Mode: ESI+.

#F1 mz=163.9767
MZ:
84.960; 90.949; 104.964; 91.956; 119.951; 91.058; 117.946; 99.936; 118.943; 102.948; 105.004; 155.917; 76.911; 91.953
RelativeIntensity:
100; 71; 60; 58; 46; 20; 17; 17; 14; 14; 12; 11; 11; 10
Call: Likely inorganic or metal-containing ion. Estimated probability 0.80. Observed at 8.0 min.

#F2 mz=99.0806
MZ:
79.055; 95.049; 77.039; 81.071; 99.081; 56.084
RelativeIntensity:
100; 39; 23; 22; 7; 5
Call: Ion C6H11O+, likely [M+H]+ of C6H10O; structure open. Observed at 8.0 min.

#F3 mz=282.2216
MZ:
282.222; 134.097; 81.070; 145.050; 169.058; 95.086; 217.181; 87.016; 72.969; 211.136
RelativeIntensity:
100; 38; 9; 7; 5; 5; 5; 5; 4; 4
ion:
C20H28N+ precursor; C9H12N+ (C11H16 lost); C6H9+; -; -; C7H11+ (C13H17N lost); -; -; -; C15H17N+•
Call: Ion C20H28N+, likely [M+H]+ of C20H27N; structure open. Estimated probability 0.88. Observed at 8.1 min.
Chance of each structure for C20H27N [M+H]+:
  DBDPA, CC(C)(C)c1ccc(Nc2ccc(C(C)(C)C)cc2)cc1: 0.20
  other: 0.80

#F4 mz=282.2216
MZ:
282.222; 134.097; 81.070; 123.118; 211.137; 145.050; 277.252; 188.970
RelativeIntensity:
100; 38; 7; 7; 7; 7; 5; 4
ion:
C20H28N+ precursor; C9H12N+ (C11H16 lost); C6H9+; C9H15+ (C11H13N lost); C15H17N+•; -; -; -
Call: Ion C20H28N+, likely [M+H]+ of C20H27N; structure open. Estimated probability 0.90. Observed at 8.2 min.
Chance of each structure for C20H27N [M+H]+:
  DBDPA, CC(C)(C)c1ccc(Nc2ccc(C(C)(C)C)cc2)cc1: 0.23
  other: 0.77

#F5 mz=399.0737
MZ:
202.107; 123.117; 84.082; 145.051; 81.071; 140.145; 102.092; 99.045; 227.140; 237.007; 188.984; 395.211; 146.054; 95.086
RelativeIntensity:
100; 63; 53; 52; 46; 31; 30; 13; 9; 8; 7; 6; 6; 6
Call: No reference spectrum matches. Formula: undetermined. Small ions: 123.117 C9H15+, 99.045 C5H7O2+, 95.086 C7H11+. Observed at 8.3 min.

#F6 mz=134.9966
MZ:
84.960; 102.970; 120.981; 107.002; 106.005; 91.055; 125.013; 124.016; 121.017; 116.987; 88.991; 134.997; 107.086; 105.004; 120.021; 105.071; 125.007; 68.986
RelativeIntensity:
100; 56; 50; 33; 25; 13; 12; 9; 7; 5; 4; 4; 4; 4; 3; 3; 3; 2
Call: Probably not a sample metabolite as such: calcium adduct ion, CaC2H7O4+. Estimated probability 0.91. Observed at 8.1 min.

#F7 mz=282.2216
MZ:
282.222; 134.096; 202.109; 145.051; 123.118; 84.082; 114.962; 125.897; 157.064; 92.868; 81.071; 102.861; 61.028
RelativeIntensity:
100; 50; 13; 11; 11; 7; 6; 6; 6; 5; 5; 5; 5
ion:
C20H28N+ precursor; C9H12N+ (C11H16 lost); -; -; C9H15+ (C11H13N lost); C5H10N+ (C15H18 lost); -; -; -; -; C6H9+; -; -
Call: Ion C20H28N+, likely [M+H]+ of C20H27N; structure open. This scan alone may not settle the call. Estimated probability 0.82. Observed at 8.0 min.
Chance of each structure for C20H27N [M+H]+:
  DBDPA, CC(C)(C)c1ccc(Nc2ccc(C(C)(C)C)cc2)cc1: 0.16
  other: 0.84

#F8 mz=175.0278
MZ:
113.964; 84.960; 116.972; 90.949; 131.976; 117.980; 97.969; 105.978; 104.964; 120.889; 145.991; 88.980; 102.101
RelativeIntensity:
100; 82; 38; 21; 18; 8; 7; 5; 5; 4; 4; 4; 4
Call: Likely inorganic or metal-containing ion. Estimated probability 0.80. Observed at 8.2 min.

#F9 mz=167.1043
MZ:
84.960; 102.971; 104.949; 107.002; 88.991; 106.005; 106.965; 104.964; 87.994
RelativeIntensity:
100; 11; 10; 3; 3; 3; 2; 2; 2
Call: Likely inorganic or metal-containing ion. This scan alone may not settle the call. Estimated probability 0.78. Observed at 8.2 min.

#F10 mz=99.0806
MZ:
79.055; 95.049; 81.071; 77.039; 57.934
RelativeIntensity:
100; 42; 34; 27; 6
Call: Ion C6H11O+, likely [M+H]+ of C6H10O; structure open. Observed at 8.3 min.

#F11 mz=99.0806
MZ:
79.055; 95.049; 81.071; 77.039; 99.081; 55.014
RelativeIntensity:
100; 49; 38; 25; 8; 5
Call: Ion C6H11O+, likely [M+H]+ of C6H10O; structure open. Observed at 8.2 min.

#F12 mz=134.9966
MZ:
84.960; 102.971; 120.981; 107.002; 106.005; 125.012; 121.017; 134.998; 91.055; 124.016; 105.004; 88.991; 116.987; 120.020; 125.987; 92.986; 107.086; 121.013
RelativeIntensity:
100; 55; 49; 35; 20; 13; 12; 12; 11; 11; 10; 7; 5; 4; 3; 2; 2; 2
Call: Probably not a sample metabolite as such: calcium adduct ion, CaC2H7O4+. Estimated probability 0.91. Observed at 7.9 min.

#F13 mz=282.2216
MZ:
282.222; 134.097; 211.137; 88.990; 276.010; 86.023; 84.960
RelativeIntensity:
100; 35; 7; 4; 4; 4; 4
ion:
C20H28N+ precursor; C9H12N+ (C11H16 lost); C15H17N+•; -; -; -; -
Call: Ion C20H28N+, likely [M+H]+ of C20H27N; structure open. Estimated probability 0.89. Observed at 8.3 min.

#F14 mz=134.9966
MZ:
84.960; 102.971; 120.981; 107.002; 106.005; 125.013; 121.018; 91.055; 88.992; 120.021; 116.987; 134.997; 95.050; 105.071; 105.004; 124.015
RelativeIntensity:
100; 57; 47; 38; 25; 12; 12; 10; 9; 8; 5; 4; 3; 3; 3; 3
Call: Probably not a sample metabolite as such: calcium adduct ion, CaC2H7O4+. Estimated probability 0.91. Observed at 8.0 min.

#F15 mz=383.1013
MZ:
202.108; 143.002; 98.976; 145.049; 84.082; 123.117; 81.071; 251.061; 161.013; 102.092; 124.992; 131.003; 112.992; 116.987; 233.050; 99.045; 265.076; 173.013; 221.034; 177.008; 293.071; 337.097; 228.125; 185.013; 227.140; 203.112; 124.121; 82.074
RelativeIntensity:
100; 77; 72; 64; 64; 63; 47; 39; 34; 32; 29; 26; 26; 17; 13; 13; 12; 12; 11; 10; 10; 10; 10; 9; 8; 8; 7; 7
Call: Probably not a sample metabolite as such: calcium adduct ion, CaC16H23O8+. This scan alone may not settle the call. Estimated probability 0.80. Observed at 8.2 min.

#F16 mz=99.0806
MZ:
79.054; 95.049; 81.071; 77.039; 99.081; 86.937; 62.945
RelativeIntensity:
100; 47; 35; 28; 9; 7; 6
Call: Ion C6H11O+, likely [M+H]+ of C6H10O; structure open. Observed at 8.1 min.

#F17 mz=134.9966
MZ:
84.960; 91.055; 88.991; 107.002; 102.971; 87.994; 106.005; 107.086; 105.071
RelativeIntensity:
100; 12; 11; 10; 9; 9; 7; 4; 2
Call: Probably not a sample metabolite as such: calcium adduct ion, CaC2H7O4+. Estimated probability 0.92. Observed at 8.1 min.

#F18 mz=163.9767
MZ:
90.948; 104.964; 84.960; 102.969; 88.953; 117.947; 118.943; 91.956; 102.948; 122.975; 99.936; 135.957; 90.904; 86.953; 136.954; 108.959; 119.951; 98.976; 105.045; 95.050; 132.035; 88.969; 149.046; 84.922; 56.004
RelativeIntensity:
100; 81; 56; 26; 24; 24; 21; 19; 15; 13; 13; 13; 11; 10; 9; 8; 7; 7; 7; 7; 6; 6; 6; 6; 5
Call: Likely inorganic or metal-containing ion. Estimated probability 0.80. Observed at 8.3 min.

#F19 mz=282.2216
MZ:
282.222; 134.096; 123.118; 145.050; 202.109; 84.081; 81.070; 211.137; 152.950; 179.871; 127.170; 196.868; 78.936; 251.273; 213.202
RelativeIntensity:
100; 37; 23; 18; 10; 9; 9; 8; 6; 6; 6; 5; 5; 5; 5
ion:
C20H28N+ precursor; C9H12N+ (C11H16 lost); C9H15+ (C11H13N lost); -; -; C5H10N+ (C15H18 lost); C6H9+; C15H17N+•; -; -; -; -; -; -; -
Call: Ion C20H28N+, likely [M+H]+ of C20H27N; structure open. Estimated probability 0.86. Observed at 7.9 min.
Chance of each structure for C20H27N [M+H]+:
  N-phenyl-4-(2,4,4-trimethylpentan-2-yl)aniline, CC(C)(C)CC(C)(C)c1ccc(Nc2ccccc2)cc1: 0.22
  DBDPA, CC(C)(C)c1ccc(Nc2ccc(C(C)(C)C)cc2)cc1: 0.19
  other: 0.59

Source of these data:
MS platform: Thermo Fusion
Material: metabolite standards
Run type: standard
Title: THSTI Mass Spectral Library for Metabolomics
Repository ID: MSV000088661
